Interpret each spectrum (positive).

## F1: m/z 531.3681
pico 311.2369 intens. 100 <C22H31O+>
pico 329.2476 intens. 66 <C22H33O2+>
pico 85.0654 intens. 50 <C5H9O+>
pico 205.1588 intens. 21 <C14H21O+>
pico 159.1169 intens. 21 <C12H15+>
pico 173.1326 intens. 20 <C13H17+>
pico 293.2264 intens. 17 <C22H29+>
pico 163.1119 intens. 13 <C11H15O+>
pico 177.1276 intens. 12 <C12H17O+>
pico 119.0858 intens. 11 <C9H11+>
pico 95.0860 intens. 11 <C7H11+>
pico 187.1483 intens. 11 <C14H19+>
pico 107.0860 intens. 11 <C8H11+>
pico 121.1015 intens. 11 <C9H13+>
pico 133.1013 intens. 10 <C10H13+>
pico 109.1017 intens. 10 <C8H13+>
pico 161.1325 intens. 9 <C12H17+>
pico 145.1013 intens. 9 <C11H13+>
pico 147.1168 intens. 9 <C11H15+>
pico 185.1327 intens. 9 <C14H17+>
pico 245.1900 intens. 9 <C17H25O+>
pico 137.0963 intens. 8 <C9H13O+>
pico 225.1643 intens. 8 <C17H21+>
pico 171.1169 intens. 7 <C13H15+>
pico 213.1639 intens. 7 <C16H21+>
pico 189.1277 intens. 7 <C13H17O+>
pico 135.1169 intens. 7 <C10H15+>
pico 227.1793 intens. 7 <C17H23+>
pico 123.1172 intens. 7 <C9H15+>
pico 199.1484 intens. 7 <C15H19+>
pico 81.0705 intens. 6 <C6H9+>
pico 123.0806 intens. 6 <C8H11O+>
pico 191.1429 intens. 6 <C13H19O+>
pico 165.1275 intens. 6 <C11H17O+>
pico 203.1430 intens. 6 <C14H19O+>
pico 93.0704 intens. 6 <C7H9+>
Ion formula probably C32H51O6+. Estimated probability 0.77. Retention time: 5.9 min.

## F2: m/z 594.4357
pico 329.2475 intens. 100 <C22H33O2+>
pico 311.2369 intens. 89 <C22H31O+>
pico 85.0655 intens. 38 <C5H9O+>
pico 513.3564 intens. 26 <C32H49O5+ (C2H11NO2 lost)>
pico 205.1587 intens. 14 <C14H21O+>
pico 293.2260 intens. 13 <C22H29+>
pico 177.1275 intens. 9 <C12H17O+>
pico 159.1174 intens. 9 <C12H15+>
pico 173.1331 intens. 8 <C13H17+>
pico 495.3484 intens. 8 <C32H47O4+ (C2H13NO3 lost)>
pico 163.1120 intens. 7 <C11H15O+>
pico 245.1902 intens. 6 <C17H25O+>
pico 147.1170 intens. 6 <C11H15+>
pico 133.1014 intens. 6 <C10H13+>
pico 95.0860 intens. 6 <C7H11+>
pico 165.1279 intens. 5 <C11H17O+>
pico 191.1436 intens. 5 <C13H19O+>
pico 227.1805 intens. 5 <C17H23+>
pico 121.1013 intens. 5 <C9H13+>
pico 213.1643 intens. 5 <C16H21+>
pico 225.1649 intens. 5 <C17H21+>
pico 107.0859 intens. 4 <C8H11+>
pico 189.1280 intens. 4 <C13H17O+>
pico 161.1326 intens. 4 <C12H17+>
pico 81.0704 intens. 4 <C6H9+>
pico 135.1169 intens. 4 <C10H15+>
pico 119.0860 intens. 4 <C9H11+>
pico 123.1174 intens. 4
pico 151.1117 intens. 4
pico 255.1753 intens. 4
pico 137.0967 intens. 4
pico 269.1902 intens. 4
pico 187.1488 intens. 4
pico 389.2685 intens. 4
pico 237.1629 intens. 4
pico 105.0704 intens. 4
Likely formula C34H56O7 ([M+NH4]+, ion C34H60NO7+). Estimated probability 0.85. Retention time: 5.9 min.

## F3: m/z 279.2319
pico 81.0705 intens. 100 <C6H9+>
pico 95.0861 intens. 95 <C7H11+>
pico 279.2318 intens. 45 <C18H31O2+ precursor>
pico 109.1015 intens. 42 <C8H13+>
pico 123.1171 intens. 27 <C9H15+>
pico 107.0861 intens. 26 <C8H11+>
pico 93.0704 intens. 21 <C7H9+>
pico 149.0235 intens. 19
pico 121.1016 intens. 19 <C9H13+>
pico 79.0548 intens. 15 <C6H7+>
pico 135.1173 intens. 14 <C10H15+>
pico 137.1323 intens. 14 <C10H17+>
pico 173.1331 intens. 12
pico 261.2212 intens. 11 <C18H29O+ (H2O lost)>
pico 149.1331 intens. 11 <C11H17+>
pico 131.0859 intens. 11 <C10H11+>
pico 243.2109 intens. 10 <C18H27+ (2 H2O lost)>
pico 119.0862 intens. 9 <C9H11+>
pico 149.0964 intens. 9 <C10H13O+>
pico 163.1120 intens. 8 <C11H15O+>
pico 219.0568 intens. 8
pico 159.1171 intens. 8
pico 145.1016 intens. 7 <C11H13+>
pico 135.0806 intens. 6 <C9H11O+>
pico 219.2100 intens. 6
pico 147.1169 intens. 6 <C11H15+>
pico 151.1482 intens. 5 <C11H19+>
pico 163.1479 intens. 5 <C12H19+>
pico 133.1014 intens. 5 <C10H13+>
pico 91.0548 intens. 5 <C7H7+>
pico 80.9486 intens. 5
pico 187.1473 intens. 5
pico 195.1387 intens. 5 <C12H19O2+ (C6H12 lost)>
pico 83.0863 intens. 4 <C6H11+>
pico 161.1328 intens. 4 <C12H17+>
pico 177.1275 intens. 4 <C12H17O+>
Likely the lipid FA 18:3 (C18H30O2, [M+H]+). Estimated probability 0.83. Retention time: 5.9 min.

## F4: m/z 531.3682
pico 311.2369 intens. 100 <C22H31O+>
pico 329.2476 intens. 68 <C22H33O2+>
pico 85.0654 intens. 52 <C5H9O+>
pico 205.1589 intens. 23 <C14H21O+>
pico 173.1326 intens. 23 <C13H17+>
pico 159.1169 intens. 22 <C12H15+>
pico 293.2262 intens. 15 <C22H29+>
pico 119.0858 intens. 14 <C9H11+>
pico 163.1118 intens. 13 <C11H15O+>
pico 107.0859 intens. 12 <C8H11+>
pico 177.1275 intens. 12 <C12H17O+>
pico 121.1014 intens. 11 <C9H13+>
pico 109.1016 intens. 11 <C8H13+>
pico 133.1013 intens. 11 <C10H13+>
pico 95.0861 intens. 10 <C7H11+>
pico 161.1324 intens. 10 <C12H17+>
pico 137.0962 intens. 10 <C9H13O+>
pico 187.1482 intens. 9 <C14H19+>
pico 145.1013 intens. 9 <C11H13+>
pico 185.1327 intens. 9 <C14H17+>
pico 147.1169 intens. 9 <C11H15+>
pico 245.1899 intens. 8 <C17H25O+>
pico 81.0705 intens. 8 <C6H9+>
pico 199.1484 intens. 8 <C15H19+>
pico 227.1794 intens. 8 <C17H23+>
pico 135.1169 intens. 7 <C10H15+>
pico 225.1648 intens. 7 <C17H21+>
pico 191.1431 intens. 7 <C13H19O+>
pico 171.1169 intens. 7 <C13H15+>
pico 213.1638 intens. 7 <C16H21+>
pico 189.1275 intens. 7 <C13H17O+>
pico 93.0704 intens. 7 <C7H9+>
pico 495.3475 intens. 7 <C32H47O4+ (2 H2O lost)>
pico 165.1276 intens. 7 <C11H17O+>
pico 157.1014 intens. 7 <C12H13+>
pico 123.1171 intens. 7 <C9H15+>
Ion formula probably C32H51O6+. Estimated probability 0.77. Retention time: 6.0 min.

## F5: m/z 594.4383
pico 311.2369 intens. 100 <C22H31O+>
pico 329.2475 intens. 100 <C22H33O2+>
pico 85.0654 intens. 43 <C5H9O+>
pico 513.3568 intens. 28 <C32H49O5+ (C2H11NO2 lost)>
pico 205.1583 intens. 17 <C14H21O+>
pico 495.3441 intens. 12
pico 159.1171 intens. 10 <C12H15+>
pico 293.2266 intens. 10 <C22H29+>
pico 177.1285 intens. 9 <C12H17O+>
pico 133.1019 intens. 8 <C10H13+>
pico 173.1335 intens. 8 <C13H17+>
pico 107.0865 intens. 8 <C8H11+>
pico 389.2690 intens. 7 <C24H37O4+>
pico 213.1649 intens. 6 <C16H21+>
pico 95.0864 intens. 6 <C7H11+>
pico 119.0866 intens. 6 <C9H11+>
pico 109.1018 intens. 6 <C8H13+>
pico 163.1129 intens. 6 <C11H15O+>
pico 245.1918 intens. 6
pico 147.1176 intens. 6 <C11H15+>
pico 121.1016 intens. 6 <C9H13+>
pico 135.1176 intens. 5 <C10H15+>
pico 165.1283 intens. 5 <C11H17O+>
pico 123.1174 intens. 5 <C9H15+>
pico 191.1436 intens. 5 <C13H19O+>
pico 231.1759 intens. 4
pico 111.0811 intens. 4
pico 171.1172 intens. 4
pico 145.1017 intens. 4
pico 185.1330 intens. 4
pico 189.1289 intens. 4
pico 187.1489 intens. 4
pico 227.1800 intens. 4
pico 255.1752 intens. 4
pico 217.1602 intens. 4
pico 131.0864 intens. 3
Likely formula C34H56O7 ([M+NH4]+, ion C34H60NO7+). Estimated probability 0.85. Retention time: 6.0 min.

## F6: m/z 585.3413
pico 585.3391 intens. 100 <C32H50NaO8+ precursor>
pico 455.2766 intens. 67 <C26H40NaO5+>
pico 369.2406 intens. 46 <C22H34NaO3+>
pico 567.3287 intens. 33 <C32H48NaO7+ (H2O lost)>
pico 411.2494 intens. 31
pico 179.0679 intens. 25 <C8H12NaO3+>
pico 429.2626 intens. 16
pico 113.0602 intens. 15 <C6H9O2+>
pico 269.1879 intens. 11 <C17H26NaO+>
pico 371.2197 intens. 10 <C21H32NaO4+>
pico 193.1201 intens. 10 <C10H18NaO2+>
pico 135.0781 intens. 9 <C7H12NaO+>
pico 457.2924 intens. 8 <C26H42NaO5+>
pico 427.2460 intens. 6 <C24H36NaO5+>
pico 341.8883 intens. 6
pico 533.4836 intens. 6
pico 95.0862 intens. 5 <C7H11+>
pico 565.4047 intens. 5
pico 472.4099 intens. 4
pico 95.0492 intens. 4 <C6H7O+>
pico 147.0784 intens. 4 <C8H12NaO+>
pico 331.2632 intens. 4 <C22H35O2+>
pico 81.0703 intens. 4 <C6H9+>
pico 109.1011 intens. 4 <C8H13+>
Ion formula probably C32H50NaO8+. Estimated probability 0.51. Retention time: 6.0 min.

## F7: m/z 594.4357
pico 329.2475 intens. 100 <C22H33O2+>
pico 311.2368 intens. 89 <C22H31O+>
pico 85.0654 intens. 39 <C5H9O+>
pico 513.3572 intens. 21 <C32H49O5+ (C2H11NO2 lost)>
pico 205.1585 intens. 17 <C14H21O+>
pico 173.1324 intens. 12 <C13H17+>
pico 159.1168 intens. 11 <C12H15+>
pico 177.1277 intens. 10 <C12H17O+>
pico 293.2271 intens. 9 <C22H29+>
pico 163.1121 intens. 6 <C11H15O+>
pico 119.0860 intens. 6 <C9H11+>
pico 495.3473 intens. 6 <C32H47O4+ (C2H13NO3 lost)>
pico 133.1015 intens. 6 <C10H13+>
pico 137.0966 intens. 6 <C9H13O+>
pico 199.1484 intens. 5 <C15H19+>
pico 107.0859 intens. 5 <C8H11+>
pico 123.1174 intens. 5 <C9H15+>
pico 123.0807 intens. 5 <C8H11O+>
pico 165.1277 intens. 5 <C11H17O+>
pico 191.1432 intens. 5 <C13H19O+>
pico 95.0861 intens. 5 <C7H11+>
pico 185.1334 intens. 5 <C14H17+>
pico 389.2684 intens. 4 <C24H37O4+>
pico 225.1641 intens. 4 <C17H21+>
pico 255.1749 intens. 4 <C18H23O+>
pico 245.1900 intens. 4 <C17H25O+>
pico 135.1172 intens. 4 <C10H15+>
pico 93.0705 intens. 4 <C7H9+>
pico 109.1018 intens. 4 <C8H13+>
pico 121.1016 intens. 4
pico 161.1327 intens. 4
pico 187.1486 intens. 4
pico 203.1441 intens. 4
pico 81.0707 intens. 4
pico 227.1797 intens. 4
pico 145.1013 intens. 4
Likely formula C34H56O7 ([M+NH4]+, ion C34H60NO7+). Estimated probability 0.85. Retention time: 6.0 min.

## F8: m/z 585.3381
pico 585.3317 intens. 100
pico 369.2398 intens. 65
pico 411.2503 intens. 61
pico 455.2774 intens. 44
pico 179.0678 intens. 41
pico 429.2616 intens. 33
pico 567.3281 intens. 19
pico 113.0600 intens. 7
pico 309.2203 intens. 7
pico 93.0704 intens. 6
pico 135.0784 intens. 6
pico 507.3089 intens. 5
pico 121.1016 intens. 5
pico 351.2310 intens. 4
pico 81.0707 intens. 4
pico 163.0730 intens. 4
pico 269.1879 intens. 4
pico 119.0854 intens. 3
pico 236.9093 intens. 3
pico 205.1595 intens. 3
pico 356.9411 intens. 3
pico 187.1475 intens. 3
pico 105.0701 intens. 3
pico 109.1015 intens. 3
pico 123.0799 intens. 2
Mass differences fit H2O to 567.3281. Candidate ion formulas, none certain: C32H50NaO8+ 0.52. If right, neutral C32H50O8, [M+Na]+. Assuming C32H50NaO8+: assigned ions: 567.3281 C32H48NaO7+, 507.3089 C30H44NaO5+, 455.2774 C26H40NaO5+, 429.2616 C24H38NaO5+, 411.2503 C24H36NaO4+, 369.2398 C22H34NaO3+, 351.2310 C22H32NaO2+, 309.2203 C20H30NaO+, 269.1879 C17H26NaO+, 205.1595 C14H21O+, 179.0678 C8H12NaO3+, 163.0730 C8H12NaO2+, 135.0784 C7H12NaO+, 121.1016 C9H13+, 119.0854 C9H11+, 113.0600 C6H9O2+, 109.1015 C8H13+, 105.0701 C8H9+, 93.0704 C7H9+, 81.0707 C6H9+. Retention time: 6.1 min.

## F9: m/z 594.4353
pico 329.2473 intens. 100 <C22H33O2+>
pico 311.2369 intens. 85 <C22H31O+>
pico 85.0654 intens. 40 <C5H9O+>
pico 513.3591 intens. 19 <C32H49O5+ (C2H11NO2 lost)>
pico 514.3594 intens. 13
pico 205.1591 intens. 12 <C14H21O+>
pico 173.1330 intens. 12 <C13H17+>
pico 177.1281 intens. 11 <C12H17O+>
pico 159.1173 intens. 11 <C12H15+>
pico 293.2276 intens. 10 <C22H29+>
pico 121.1014 intens. 9 <C9H13+>
pico 133.1012 intens. 8 <C10H13+>
pico 109.1017 intens. 8 <C8H13+>
pico 227.1796 intens. 6 <C17H23+>
pico 95.0862 intens. 6 <C7H11+>
pico 185.1331 intens. 6 <C14H17+>
pico 81.0706 intens. 6 <C6H9+>
pico 123.0809 intens. 6 <C8H11O+>
pico 165.1279 intens. 6 <C11H17O+>
pico 225.1656 intens. 6
pico 245.1888 intens. 6
pico 359.1700 intens. 5
pico 201.1286 intens. 5 <C14H17O+>
pico 137.0961 intens. 5 <C9H13O+>
pico 104.1077 intens. 5
pico 163.1116 intens. 5 <C11H15O+>
pico 231.1754 intens. 5 <C16H23O+>
pico 125.0960 intens. 5 <C8H13O+>
pico 99.0813 intens. 4 <C6H11O+>
pico 123.1172 intens. 4 <C9H15+>
pico 241.1590 intens. 4 <C17H21O+>
pico 217.1589 intens. 4 <C15H21O+>
pico 145.1015 intens. 4 <C11H13+>
pico 169.1021 intens. 4
pico 262.9230 intens. 4
Likely formula C34H56O7 ([M+NH4]+, ion C34H60NO7+). Estimated probability 0.84. Retention time: 6.1 min.

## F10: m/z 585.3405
pico 455.2769 intens. 100 <C26H40NaO5+>
pico 411.2514 intens. 51 <C24H36NaO4+>
pico 429.2607 intens. 46 <C24H38NaO5+>
pico 179.0681 intens. 37 <C8H12NaO3+>
pico 369.2398 intens. 35 <C22H34NaO3+>
pico 567.3287 intens. 28 <C32H48NaO7+ (H2O lost)>
pico 113.0601 intens. 18 <C6H9O2+>
pico 197.0783 intens. 7 <C8H14NaO4+>
pico 427.2439 intens. 7
pico 269.1867 intens. 5
pico 309.2180 intens. 5
pico 310.0439 intens. 5
pico 523.4659 intens. 5
pico 122.1444 intens. 5
pico 519.2742 intens. 4
pico 95.0498 intens. 4 <C6H7O+>
pico 85.0658 intens. 4 <C5H9O+>
pico 147.0804 intens. 4 <C10H11O+>
pico 160.8310 intens. 4
pico 124.1099 intens. 4
Ion formula probably C32H50NaO8+. Estimated probability 0.51. Retention time: 6.1 min.

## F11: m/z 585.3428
pico 455.2766 intens. 100 <C26H40NaO5+>
pico 411.2509 intens. 76 <C24H36NaO4+>
pico 429.2620 intens. 55 <C24H38NaO5+>
pico 369.2402 intens. 54 <C22H34NaO3+>
pico 179.0679 intens. 52 <C8H12NaO3+>
pico 585.3430 intens. 46 <C32H50NaO8+ precursor>
pico 567.3301 intens. 36 <C32H48NaO7+ (H2O lost)>
pico 113.0601 intens. 24 <C6H9O2+>
pico 427.2452 intens. 6 <C24H36NaO5+>
pico 95.0496 intens. 6 <C6H7O+>
pico 197.0782 intens. 5 <C8H14NaO4+>
pico 473.2891 intens. 5
pico 309.2203 intens. 4
pico 107.0861 intens. 3
pico 395.2554 intens. 3
pico 163.0739 intens. 3
pico 351.2302 intens. 3
pico 115.9986 intens. 3
pico 246.8599 intens. 3
pico 77.8868 intens. 2
Ion formula probably C32H50NaO8+. Estimated probability 0.51. Retention time: 6.1 min.

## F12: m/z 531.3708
pico 311.2370 intens. 100 <C22H31O+>
pico 329.2474 intens. 72 <C22H33O2+>
pico 85.0654 intens. 55 <C5H9O+>
pico 205.1589 intens. 24 <C14H21O+>
pico 173.1328 intens. 21 <C13H17+>
pico 159.1170 intens. 21 <C12H15+>
pico 293.2267 intens. 16 <C22H29+>
pico 107.0860 intens. 15 <C8H11+>
pico 95.0859 intens. 14 <C7H11+>
pico 133.1011 intens. 14 <C10H13+>
pico 121.1015 intens. 13 <C9H13+>
pico 163.1116 intens. 13 <C11H15O+>
pico 177.1275 intens. 13 <C12H17O+>
pico 119.0858 intens. 12 <C9H11+>
pico 147.1172 intens. 11 <C11H15+>
pico 109.1015 intens. 11 <C8H13+>
pico 191.1429 intens. 11 <C13H19O+>
pico 145.1013 intens. 11 <C11H13+>
pico 93.0704 intens. 11 <C7H9+>
pico 245.1897 intens. 10 <C17H25O+>
pico 81.0706 intens. 10 <C6H9+>
pico 123.0807 intens. 10 <C8H11O+>
pico 187.1481 intens. 10 <C14H19+>
pico 123.1171 intens. 9 <C9H15+>
pico 225.1644 intens. 8 <C17H21+>
pico 185.1331 intens. 8 <C14H17+>
pico 199.1489 intens. 8 <C15H19+>
pico 161.1327 intens. 8 <C12H17+>
pico 227.1797 intens. 8 <C17H23+>
pico 213.1644 intens. 8 <C16H21+>
pico 189.1279 intens. 8 <C13H17O+>
pico 137.0962 intens. 8 <C9H13O+>
pico 171.1171 intens. 7 <C13H15+>
pico 135.1172 intens. 7 <C10H15+>
pico 269.2259 intens. 6 <C20H29+>
pico 203.1439 intens. 6 <C14H19O+>
Ion formula probably C32H51O6+. Estimated probability 0.77. Retention time: 6.2 min.

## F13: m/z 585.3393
pico 455.2771 intens. 100 <C26H40NaO5+>
pico 585.3377 intens. 51 <C32H50NaO8+ precursor>
pico 411.2502 intens. 45 <C24H36NaO4+>
pico 369.2400 intens. 41 <C22H34NaO3+>
pico 179.0680 intens. 36 <C8H12NaO3+>
pico 429.2618 intens. 26 <C24H38NaO5+>
pico 113.0601 intens. 24 <C6H9O2+>
pico 567.3269 intens. 21
pico 95.0498 intens. 6 <C6H7O+>
pico 427.2466 intens. 6 <C24H36NaO5+>
pico 473.2887 intens. 5
pico 197.0793 intens. 5 <C8H14NaO4+>
pico 395.2550 intens. 4 <C24H36NaO3+>
pico 107.0857 intens. 4
pico 413.2663 intens. 3
pico 371.2200 intens. 3
pico 407.6571 intens. 3
pico 125.0238 intens. 3
pico 97.9901 intens. 3
pico 192.9473 intens. 3
pico 199.1486 intens. 3
pico 185.8923 intens. 2
pico 88.8814 intens. 2
Ion formula probably C32H50NaO8+. Estimated probability 0.51. Retention time: 6.2 min.

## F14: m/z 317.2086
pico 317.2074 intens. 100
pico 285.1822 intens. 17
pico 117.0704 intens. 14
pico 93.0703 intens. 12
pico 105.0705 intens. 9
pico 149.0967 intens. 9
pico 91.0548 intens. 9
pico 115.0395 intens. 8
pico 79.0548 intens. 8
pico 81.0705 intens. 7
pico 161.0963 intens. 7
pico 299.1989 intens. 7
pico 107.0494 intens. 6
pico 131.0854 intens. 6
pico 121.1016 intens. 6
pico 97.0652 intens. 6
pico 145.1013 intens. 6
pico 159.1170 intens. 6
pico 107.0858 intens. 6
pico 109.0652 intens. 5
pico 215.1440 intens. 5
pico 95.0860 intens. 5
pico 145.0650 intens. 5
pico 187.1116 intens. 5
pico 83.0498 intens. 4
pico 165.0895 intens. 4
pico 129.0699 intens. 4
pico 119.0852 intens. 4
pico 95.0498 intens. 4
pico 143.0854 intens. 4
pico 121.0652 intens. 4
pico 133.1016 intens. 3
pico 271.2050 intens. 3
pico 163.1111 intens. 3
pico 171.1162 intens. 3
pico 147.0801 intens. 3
Mass differences fit H2O to 299.1989, CH4O to 285.1822. Candidate ion formulas, none certain: C18H30NaO3+ 0.59. If right, neutral C18H30O3, [M+Na]+. Assuming C18H30NaO3+: peaks explained: 299.1989 C18H28NaO2+, 285.1822 C17H26NaO2+, 271.2050 C17H28NaO+, 215.1440 C15H19O+, 165.0895 C8H14NaO2+, 161.0963 C11H13O+, 159.1170 C12H15+, 149.0967 C10H13O+, 147.0801 C10H11O+, 145.1013 C11H13+, 145.0650 C10H9O+, 143.0854 C11H11+, 133.1016 C10H13+, 131.0854 C10H11+, 129.0699 C10H9+, 121.1016 C9H13+, 121.0652 C8H9O+, 119.0852 C9H11+, 117.0704 C9H9+, 115.0395 C5H7O3+, 109.0652 C7H9O+, 107.0858 C8H11+, 107.0494 C7H7O+, 105.0705 C8H9+, 97.0652 C6H9O+, 95.0860 C7H11+, 95.0498 C6H7O+, 93.0703 C7H9+, 91.0548 C7H7+, 83.0498 C5H7O+, 81.0705 C6H9+, 79.0548 C6H7+. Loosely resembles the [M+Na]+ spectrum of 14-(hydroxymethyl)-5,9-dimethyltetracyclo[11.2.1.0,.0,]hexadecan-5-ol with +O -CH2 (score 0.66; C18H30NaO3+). Retention time: 6.2 min.

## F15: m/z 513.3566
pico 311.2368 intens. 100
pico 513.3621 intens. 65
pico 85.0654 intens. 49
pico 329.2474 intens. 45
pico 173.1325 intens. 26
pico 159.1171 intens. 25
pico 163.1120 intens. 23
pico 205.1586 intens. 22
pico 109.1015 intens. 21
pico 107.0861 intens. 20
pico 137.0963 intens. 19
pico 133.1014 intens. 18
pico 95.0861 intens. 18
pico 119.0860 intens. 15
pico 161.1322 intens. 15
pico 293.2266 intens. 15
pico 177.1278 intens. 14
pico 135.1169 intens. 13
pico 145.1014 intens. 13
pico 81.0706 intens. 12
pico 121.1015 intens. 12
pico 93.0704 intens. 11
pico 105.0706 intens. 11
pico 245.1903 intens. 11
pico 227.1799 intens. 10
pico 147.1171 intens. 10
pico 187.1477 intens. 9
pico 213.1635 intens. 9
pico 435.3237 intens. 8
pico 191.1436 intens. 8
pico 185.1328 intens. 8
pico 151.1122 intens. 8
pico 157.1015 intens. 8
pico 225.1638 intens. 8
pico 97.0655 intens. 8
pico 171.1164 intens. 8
Candidate ion formulas, none certain: C32H49O5+ 0.82. Assuming C32H49O5+: main product ions: 329.2474 C22H33O2+, 311.2368 C22H31O+, 293.2266 C22H29+, 245.1903 C17H25O+, 227.1799 C17H23+, 225.1638 C17H21+, 213.1635 C16H21+, 205.1586 C14H21O+, 191.1436 C13H19O+, 187.1477 C14H19+, 185.1328 C14H17+, 177.1278 C12H17O+, 173.1325 C13H17+, 171.1164 C13H15+, 163.1120 C11H15O+, 161.1322 C12H17+, 159.1171 C12H15+, 157.1015 C12H13+, 151.1122 C10H15O+, 147.1171 C11H15+, 145.1014 C11H13+, 137.0963 C9H13O+, 135.1169 C10H15+, 133.1014 C10H13+, 121.1015 C9H13+, 119.0860 C9H11+, 109.1015 C8H13+, 107.0861 C8H11+, 105.0706 C8H9+, 97.0655 C6H9O+, 95.0861 C7H11+, 93.0704 C7H9+, 85.0654 C5H9O+, 81.0706 C6H9+. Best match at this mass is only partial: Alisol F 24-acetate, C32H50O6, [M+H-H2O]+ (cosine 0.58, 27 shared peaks). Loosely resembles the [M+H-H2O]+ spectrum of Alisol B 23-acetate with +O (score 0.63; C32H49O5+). Retention time: 6.2 min.

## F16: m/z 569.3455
pico 569.3450 intens. 100 <C32H50NaO7+ precursor>
pico 551.3344 intens. 90 <C32H48NaO6+ (H2O lost)>
pico 491.3132 intens. 17 <C30H44NaO4+ (C2H6O3 lost)>
pico 509.3237 intens. 5 <C30H46NaO5+ (C2H4O2 lost)>
Ion formula probably C32H50NaO7+. Estimated probability 0.88. Retention time: 6.2 min.

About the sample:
Source: Stachytarpheta cayennensis
MS platform: Q Exactive
Preparation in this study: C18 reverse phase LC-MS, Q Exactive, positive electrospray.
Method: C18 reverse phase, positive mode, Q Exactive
Extract: methanol-water (4:1)
Material: plant
Latitude and longitude as deposited: 21.64 N, 158.07 W
Project: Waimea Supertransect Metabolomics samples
